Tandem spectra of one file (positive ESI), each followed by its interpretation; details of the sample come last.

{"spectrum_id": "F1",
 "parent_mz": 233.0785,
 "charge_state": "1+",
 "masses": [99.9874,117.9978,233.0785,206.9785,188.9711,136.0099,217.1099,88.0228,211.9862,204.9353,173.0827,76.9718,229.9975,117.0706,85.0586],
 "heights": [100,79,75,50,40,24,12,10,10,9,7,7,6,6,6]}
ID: Low-mass fragments fit 117.0706 C9H9+. No formula scored well. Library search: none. Elutes at 4.5 min.

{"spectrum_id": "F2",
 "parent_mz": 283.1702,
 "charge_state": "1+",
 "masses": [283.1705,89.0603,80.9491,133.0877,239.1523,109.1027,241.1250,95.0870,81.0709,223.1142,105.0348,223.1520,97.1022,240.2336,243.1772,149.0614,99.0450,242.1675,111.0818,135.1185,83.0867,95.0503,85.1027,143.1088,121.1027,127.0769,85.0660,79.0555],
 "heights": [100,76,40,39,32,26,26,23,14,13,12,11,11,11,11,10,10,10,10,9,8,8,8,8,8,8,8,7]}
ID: Neutral losses: C3H6 to 241.1250. Low-mass fragments fit 99.0450 C5H7O2+, 97.1022 C7H13+, 89.0603 C4H9O2+. No formula scored well. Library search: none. Elutes at 5.1 min.

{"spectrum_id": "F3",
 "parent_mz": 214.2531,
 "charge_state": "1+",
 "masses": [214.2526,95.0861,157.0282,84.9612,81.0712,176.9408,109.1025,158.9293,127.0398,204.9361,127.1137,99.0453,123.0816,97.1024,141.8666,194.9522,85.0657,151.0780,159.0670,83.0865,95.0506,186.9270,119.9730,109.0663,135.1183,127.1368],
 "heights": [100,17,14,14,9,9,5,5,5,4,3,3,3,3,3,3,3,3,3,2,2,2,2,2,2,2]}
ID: Ion formula probably C14H32N+. Elutes at 4.8 min.

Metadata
Source given for the study: environmental samples
Mass spectrometer: Q-Exactive
Preparation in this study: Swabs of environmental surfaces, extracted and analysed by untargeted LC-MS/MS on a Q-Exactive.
Material: environmental swab
Setting: human habitat
Project: MS Human Habitat Group 2
Repository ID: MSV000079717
